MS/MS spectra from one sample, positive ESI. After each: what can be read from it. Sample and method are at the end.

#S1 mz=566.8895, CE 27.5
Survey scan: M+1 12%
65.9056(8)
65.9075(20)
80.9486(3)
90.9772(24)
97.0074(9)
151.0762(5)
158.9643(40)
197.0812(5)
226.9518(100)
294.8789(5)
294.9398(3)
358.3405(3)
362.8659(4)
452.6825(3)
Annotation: Reads as inorganic or metal-containing ion. Eluted at 4.9 min.

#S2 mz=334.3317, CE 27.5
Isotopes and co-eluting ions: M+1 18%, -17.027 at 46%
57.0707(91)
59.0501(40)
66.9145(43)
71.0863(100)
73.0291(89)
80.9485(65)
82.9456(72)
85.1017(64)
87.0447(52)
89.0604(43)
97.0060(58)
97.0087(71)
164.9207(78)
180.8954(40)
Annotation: Ion formula C19H44NO3+; adduct and structure open. This ion alone may not settle the call. Some main peaks are unassigned, so the spectrum may be mixed. Eluted at 4.9 min.

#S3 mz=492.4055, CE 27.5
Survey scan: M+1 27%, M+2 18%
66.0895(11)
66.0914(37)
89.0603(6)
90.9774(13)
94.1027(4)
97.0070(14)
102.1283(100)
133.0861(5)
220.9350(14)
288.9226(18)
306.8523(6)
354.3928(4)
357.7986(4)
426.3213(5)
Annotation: Tentative composition C30H54NO4+. Some main peaks are unassigned, so the spectrum may be mixed. Eluted at 4.9 min.

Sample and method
Sample origin: Homo sapiens
MS platform: Thermo Q Exactive Orbitrap
Preparation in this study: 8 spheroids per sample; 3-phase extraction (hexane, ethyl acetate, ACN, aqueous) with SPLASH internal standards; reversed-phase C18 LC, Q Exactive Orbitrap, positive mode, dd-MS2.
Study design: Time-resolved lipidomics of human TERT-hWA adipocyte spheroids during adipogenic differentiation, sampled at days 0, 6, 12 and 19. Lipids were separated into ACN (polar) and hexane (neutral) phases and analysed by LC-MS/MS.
Sample: strain: TERT-hWA; material: Adipocyte spheroids; time: day 6; method: ACN phase; reversed phase C18; positive mode; extract: ACN phase; treatment: adipogenic differentiation cocktail
Data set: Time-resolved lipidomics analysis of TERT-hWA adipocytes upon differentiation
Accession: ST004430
